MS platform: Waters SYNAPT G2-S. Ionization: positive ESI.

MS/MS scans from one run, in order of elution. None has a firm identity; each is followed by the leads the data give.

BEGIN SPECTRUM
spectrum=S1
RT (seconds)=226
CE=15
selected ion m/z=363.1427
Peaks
115.0549(13%) "C9H7+"
117.0695(20%) "C9H9+"
128.0625(11%)
146.0389(14%)
159.1172(100%) "C12H15+"
161.0619(8%)
164.0744(11%)
176.9624(44%)
192.9944(13%)
202.0362(9%)
212.0730(10%)
224.0349(9%)
247.0249(9%) "C12H7O6+"
260.0331(9%)
275.0365(8%)
284.1087(8%)
319.0661(20%)
320.0643(10%)
END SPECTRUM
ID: Tentative composition C19H23O7+. Confidence 0.50.

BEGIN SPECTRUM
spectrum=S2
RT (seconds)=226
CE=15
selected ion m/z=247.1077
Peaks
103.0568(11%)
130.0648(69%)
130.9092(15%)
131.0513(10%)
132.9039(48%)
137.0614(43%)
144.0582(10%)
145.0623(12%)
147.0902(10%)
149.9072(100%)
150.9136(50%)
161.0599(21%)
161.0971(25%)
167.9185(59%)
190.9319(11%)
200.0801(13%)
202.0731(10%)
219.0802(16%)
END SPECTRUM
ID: Tentative composition C13H15N2O3+. A better scan would help confirm this. Much of the strong signal is not assigned to this ion.

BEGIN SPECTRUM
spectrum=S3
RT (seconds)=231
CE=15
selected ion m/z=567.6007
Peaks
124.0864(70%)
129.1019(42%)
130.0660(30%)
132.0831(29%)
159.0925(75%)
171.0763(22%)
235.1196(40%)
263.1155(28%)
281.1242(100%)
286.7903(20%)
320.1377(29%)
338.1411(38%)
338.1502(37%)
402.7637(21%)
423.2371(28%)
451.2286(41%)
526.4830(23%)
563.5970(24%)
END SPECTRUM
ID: Fragments with one fitting formula: 130.0660 C9H8N+. The spectrum may be mixed.

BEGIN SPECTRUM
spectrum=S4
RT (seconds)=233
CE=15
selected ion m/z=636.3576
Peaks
103.0548(43%) "C8H7+"
120.0814(100%) "C8H10N+"
129.1033(70%) "C6H13N2O+"
171.9979(24%) "C4H2N3O5+"
185.0874(29%)
281.9871(26%)
311.0852(27%)
395.6511(26%)
433.2337(32%) "C23H33N2O6+"
460.1215(26%)
479.7295(35%)
479.8856(48%)
518.2327(24%)
543.1614(24%)
605.9332(26%)
626.2877(27%)
627.8273(26%)
631.7297(23%)
END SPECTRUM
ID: Ion C31H50N5O9+, likely [M+H]+ of C31H49N5O9; structure open. A better scan would help confirm this. Confidence 0.92.

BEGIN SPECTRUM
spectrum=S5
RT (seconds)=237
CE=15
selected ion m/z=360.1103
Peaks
199.0855(18%)
199.1229(15%) "C13H15N2+"
217.0518(17%) "C12H10ClN2+"
218.0570(17%)
224.0318(21%)
227.1190(22%) "C14H15N2O+"
242.0013(21%)
245.0477(49%) "C13H10ClN2O+"
255.1117(21%) "C15H15N2O2+"
273.0412(76%) "C14H10ClN2O2+ loss of C4H9NO"
273.1231(29%) "C15H17N2O3+ loss of C3H2ClN"
291.0534(24%) "C14H12ClN2O3+ loss of C4H7N"
317.0679(100%) "C16H14ClN2O3+ loss of C2H5N"
318.0690(19%)
319.0614(31%)
319.0679(17%)
343.0867(19%) "C18H16ClN2O3+ loss of NH3"
360.1105(98%) "C18H19ClN3O3+ (precursor)"
END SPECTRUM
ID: Tentative composition C18H19ClN3O3+. Confidence 0.65.

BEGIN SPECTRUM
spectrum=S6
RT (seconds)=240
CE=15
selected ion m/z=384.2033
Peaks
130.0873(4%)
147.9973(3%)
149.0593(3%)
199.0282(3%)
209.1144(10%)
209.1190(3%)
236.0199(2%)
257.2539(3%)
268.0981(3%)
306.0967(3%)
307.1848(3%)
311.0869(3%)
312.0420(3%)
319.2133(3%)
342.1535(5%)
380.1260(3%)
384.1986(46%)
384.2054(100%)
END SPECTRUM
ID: Fragments with one fitting formula: 130.0873 C6H12NO2+.

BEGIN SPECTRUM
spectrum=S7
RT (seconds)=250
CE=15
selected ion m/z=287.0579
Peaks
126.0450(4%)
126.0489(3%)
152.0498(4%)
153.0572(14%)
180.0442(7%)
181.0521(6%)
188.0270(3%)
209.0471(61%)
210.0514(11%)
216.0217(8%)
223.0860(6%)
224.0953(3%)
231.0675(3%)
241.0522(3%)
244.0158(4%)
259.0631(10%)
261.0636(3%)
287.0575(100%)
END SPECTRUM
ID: Tentative composition C15H12ClN2O2+.

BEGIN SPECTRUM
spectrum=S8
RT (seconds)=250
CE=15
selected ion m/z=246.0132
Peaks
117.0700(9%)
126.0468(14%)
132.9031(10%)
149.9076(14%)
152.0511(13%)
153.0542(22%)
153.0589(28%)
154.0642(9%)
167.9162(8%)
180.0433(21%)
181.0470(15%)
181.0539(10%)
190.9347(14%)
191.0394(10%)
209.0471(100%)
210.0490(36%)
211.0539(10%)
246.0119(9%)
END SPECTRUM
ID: Ion C13H7ClNO2+, likely [M+H]+ of C13H6ClNO2; structure open. What was isolated is the M+2 isotope of that ion. Confidence 0.76.

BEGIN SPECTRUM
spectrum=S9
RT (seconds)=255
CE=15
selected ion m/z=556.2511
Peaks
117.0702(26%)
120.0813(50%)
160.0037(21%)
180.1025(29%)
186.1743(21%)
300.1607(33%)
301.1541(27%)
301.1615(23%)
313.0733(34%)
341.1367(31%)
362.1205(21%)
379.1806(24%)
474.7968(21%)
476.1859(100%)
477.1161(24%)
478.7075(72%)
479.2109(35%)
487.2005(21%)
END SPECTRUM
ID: Fragments with one fitting formula: 120.0813 C8H10N+, 117.0702 C9H9+. The spectrum may be mixed.

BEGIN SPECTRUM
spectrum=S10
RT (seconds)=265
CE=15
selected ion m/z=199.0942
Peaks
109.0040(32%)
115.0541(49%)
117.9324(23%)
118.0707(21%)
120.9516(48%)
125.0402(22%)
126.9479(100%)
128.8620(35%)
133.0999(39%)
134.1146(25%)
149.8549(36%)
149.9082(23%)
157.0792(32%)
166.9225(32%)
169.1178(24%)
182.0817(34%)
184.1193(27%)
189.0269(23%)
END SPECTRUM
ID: Unknown.

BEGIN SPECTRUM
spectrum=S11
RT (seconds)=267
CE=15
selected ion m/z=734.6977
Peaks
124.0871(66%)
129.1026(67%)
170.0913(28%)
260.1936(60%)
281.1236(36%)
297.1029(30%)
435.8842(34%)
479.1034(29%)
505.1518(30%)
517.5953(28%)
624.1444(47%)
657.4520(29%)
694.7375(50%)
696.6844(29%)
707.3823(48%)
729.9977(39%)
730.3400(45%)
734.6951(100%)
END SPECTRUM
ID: Likely multiply charged ion. Another ion of the same compound would help confirm this. Confidence 0.90. The spectrum may be mixed.

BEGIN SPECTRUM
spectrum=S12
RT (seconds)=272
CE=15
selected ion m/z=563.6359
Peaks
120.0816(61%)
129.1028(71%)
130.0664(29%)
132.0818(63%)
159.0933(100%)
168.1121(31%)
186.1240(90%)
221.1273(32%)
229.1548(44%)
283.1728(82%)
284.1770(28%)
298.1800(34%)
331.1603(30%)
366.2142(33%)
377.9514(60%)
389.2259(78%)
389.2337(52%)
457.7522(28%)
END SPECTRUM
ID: Fragments with one fitting formula: 132.0818 C9H10N+, 130.0664 C9H8N+, 120.0816 C8H10N+. The spectrum may be mixed.

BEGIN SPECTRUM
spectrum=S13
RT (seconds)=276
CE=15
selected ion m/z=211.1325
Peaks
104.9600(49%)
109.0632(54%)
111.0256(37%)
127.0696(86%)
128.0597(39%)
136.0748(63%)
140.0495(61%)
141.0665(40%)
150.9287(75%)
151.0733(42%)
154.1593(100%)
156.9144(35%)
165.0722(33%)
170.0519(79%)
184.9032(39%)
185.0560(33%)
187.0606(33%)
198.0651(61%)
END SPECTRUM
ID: Tentative composition C12H19O3+. Another ion of the same compound would help confirm this. Much of the strong signal is not assigned to this ion.

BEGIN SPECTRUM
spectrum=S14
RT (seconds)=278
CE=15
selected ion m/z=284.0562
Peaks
106.0657(5%)
107.0732(18%)
108.0816(10%)
115.0565(3%)
122.0608(8%)
136.0764(100%)
137.0793(8%)
141.0709(3%)
142.0786(4%)
155.0867(8%)
190.0513(4%)
205.0668(5%) "C9H11F2O3+ loss of CH2FNS"
205.0717(9%)
209.8723(5%)
220.0587(4%)
239.1816(4%)
END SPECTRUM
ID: Tentative composition C10H13F3NO3S+. Confidence 0.57.
Candidates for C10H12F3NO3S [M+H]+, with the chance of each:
- Cc1c(OCC(F)(F)F)ccnc1CS(=O)CO: 15%
- not listed: 85%

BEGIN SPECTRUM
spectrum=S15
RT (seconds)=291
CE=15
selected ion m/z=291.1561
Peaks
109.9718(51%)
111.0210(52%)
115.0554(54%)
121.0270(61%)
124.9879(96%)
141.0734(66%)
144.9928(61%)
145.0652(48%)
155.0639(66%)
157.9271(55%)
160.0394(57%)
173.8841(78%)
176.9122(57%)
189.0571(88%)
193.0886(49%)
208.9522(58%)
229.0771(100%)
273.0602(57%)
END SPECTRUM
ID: The ion is C15H24NaO4+. Another ion of the same compound would help confirm this. Much of the strong signal is not assigned to this ion.

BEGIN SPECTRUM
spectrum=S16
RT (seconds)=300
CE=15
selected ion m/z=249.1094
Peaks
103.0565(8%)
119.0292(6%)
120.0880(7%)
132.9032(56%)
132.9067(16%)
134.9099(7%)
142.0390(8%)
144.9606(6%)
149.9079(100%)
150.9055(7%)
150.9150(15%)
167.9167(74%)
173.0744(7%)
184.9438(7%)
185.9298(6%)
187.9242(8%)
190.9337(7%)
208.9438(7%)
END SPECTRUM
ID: Tentative composition C12H18NaO4+. Another ion of the same compound would help confirm this. Much of the strong signal is not assigned to this ion.

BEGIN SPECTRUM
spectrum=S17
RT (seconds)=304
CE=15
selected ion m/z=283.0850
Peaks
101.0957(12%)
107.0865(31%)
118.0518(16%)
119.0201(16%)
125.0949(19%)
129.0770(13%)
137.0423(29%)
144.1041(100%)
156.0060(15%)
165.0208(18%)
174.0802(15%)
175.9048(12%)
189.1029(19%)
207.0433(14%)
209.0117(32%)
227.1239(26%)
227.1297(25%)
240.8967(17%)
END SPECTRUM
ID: Fragments with one fitting formula: 107.0865 C8H11+.

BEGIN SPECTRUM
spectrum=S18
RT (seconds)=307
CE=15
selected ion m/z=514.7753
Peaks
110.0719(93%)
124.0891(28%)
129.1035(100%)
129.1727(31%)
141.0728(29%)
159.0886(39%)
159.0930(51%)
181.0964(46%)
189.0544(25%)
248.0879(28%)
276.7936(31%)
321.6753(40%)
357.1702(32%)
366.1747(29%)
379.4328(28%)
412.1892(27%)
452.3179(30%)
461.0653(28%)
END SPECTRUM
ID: Fragments with one fitting formula: 129.1035 C6H13N2O+. The spectrum may be mixed.

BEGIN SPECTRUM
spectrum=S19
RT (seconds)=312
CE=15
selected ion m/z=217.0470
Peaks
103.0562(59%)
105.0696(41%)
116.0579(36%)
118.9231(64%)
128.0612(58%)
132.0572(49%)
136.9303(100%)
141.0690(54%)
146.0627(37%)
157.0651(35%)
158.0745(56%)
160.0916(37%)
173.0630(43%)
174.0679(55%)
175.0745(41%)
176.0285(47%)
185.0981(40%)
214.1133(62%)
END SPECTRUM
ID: Tentative composition C10H10NaO4+. Another ion of the same compound would help confirm this. Much of the strong signal is not assigned to this ion.

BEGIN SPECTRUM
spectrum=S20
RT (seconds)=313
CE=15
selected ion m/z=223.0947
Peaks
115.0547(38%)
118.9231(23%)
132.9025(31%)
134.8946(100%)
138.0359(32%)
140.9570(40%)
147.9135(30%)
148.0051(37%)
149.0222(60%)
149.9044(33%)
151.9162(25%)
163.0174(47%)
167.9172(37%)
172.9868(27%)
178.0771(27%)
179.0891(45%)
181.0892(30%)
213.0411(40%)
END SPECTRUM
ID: Tentative composition C12H15O4+. A better scan would help confirm this. Much of the strong signal is not assigned to this ion.

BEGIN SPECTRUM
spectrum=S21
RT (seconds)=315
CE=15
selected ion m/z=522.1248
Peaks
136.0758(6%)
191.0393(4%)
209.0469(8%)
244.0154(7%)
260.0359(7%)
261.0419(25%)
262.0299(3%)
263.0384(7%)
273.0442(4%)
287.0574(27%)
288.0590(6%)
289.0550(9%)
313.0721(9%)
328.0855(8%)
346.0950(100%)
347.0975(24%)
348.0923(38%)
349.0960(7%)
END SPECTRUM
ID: Neutral losses: C6H8O6 to 346.0950. Ranked ion formulas (unconfirmed): C23H24NO13+ (94% of fragment height); C15H30N3O13P2+ (100% of fragment height). Under C23H24NO13+: fragment formulas: 348.0923 C13H18NO10+, 346.0950 C17H16NO7+, 313.0721 C17H13O6+, 289.0550 C11H13O9+, 263.0384 C9H11O9+.

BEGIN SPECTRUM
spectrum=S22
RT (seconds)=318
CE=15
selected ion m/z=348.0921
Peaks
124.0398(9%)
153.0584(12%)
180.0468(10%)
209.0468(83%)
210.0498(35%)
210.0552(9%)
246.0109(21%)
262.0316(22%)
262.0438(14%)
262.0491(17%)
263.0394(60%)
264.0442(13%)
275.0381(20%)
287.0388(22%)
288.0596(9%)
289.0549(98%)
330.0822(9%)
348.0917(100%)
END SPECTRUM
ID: Tentative composition C17H17ClN3O3+. What was isolated is the M+2 isotope of that ion. Confidence 0.64.

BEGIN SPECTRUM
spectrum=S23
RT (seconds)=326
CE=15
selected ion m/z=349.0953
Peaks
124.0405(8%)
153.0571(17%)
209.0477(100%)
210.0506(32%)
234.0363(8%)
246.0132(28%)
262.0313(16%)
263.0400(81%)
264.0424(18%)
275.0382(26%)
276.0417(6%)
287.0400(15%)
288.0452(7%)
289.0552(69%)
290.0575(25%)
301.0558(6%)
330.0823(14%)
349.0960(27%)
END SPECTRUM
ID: Fragments with one fitting formula: 124.0405 C6H6NO2+. Ranked ion formulas (unconfirmed): C15H17N4O4S+ (93% of fragment height).

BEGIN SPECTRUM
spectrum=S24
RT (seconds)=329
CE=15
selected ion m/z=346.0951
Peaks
153.0574(9%)
181.0533(6%) "C9H10ClN2+"
209.0471(87%) "C10H10ClN2O+"
210.0517(12%)
244.0168(22%) "C13H7ClNO2+"
246.0131(8%)
260.0350(22%)
261.0425(76%) "C13H10ClN2O2+ loss of C4H7NO"
262.0451(9%)
263.0392(27%) "C16H8ClN2+ loss of CH9NO3"
273.0422(21%) "C14H10ClN2O2+ loss of C3H7NO"
275.0399(8%)
285.0427(16%) "C15H10ClN2O2+ loss of C2H7NO"
287.0582(68%) "C15H12ClN2O2+ loss of C2H5NO"
288.0612(9%)
289.0549(20%)
328.0838(15%) "C17H15ClN3O2+ loss of H2O"
346.0950(100%) "C17H17ClN3O3+ (precursor)"
END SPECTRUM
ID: Ion C17H17ClN3O3+, likely [M+H]+ of C17H16ClN3O3; structure open. Confidence 0.82.

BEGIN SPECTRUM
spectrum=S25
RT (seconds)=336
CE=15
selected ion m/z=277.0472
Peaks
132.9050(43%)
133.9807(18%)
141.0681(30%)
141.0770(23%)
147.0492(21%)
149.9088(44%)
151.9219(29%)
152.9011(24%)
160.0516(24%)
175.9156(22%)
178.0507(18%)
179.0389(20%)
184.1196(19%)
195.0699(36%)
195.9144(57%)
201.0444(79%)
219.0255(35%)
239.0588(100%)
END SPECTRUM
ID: The ion is C15H10NaO4+. Another ion of the same compound would help confirm this. Much of the strong signal is not assigned to this ion.
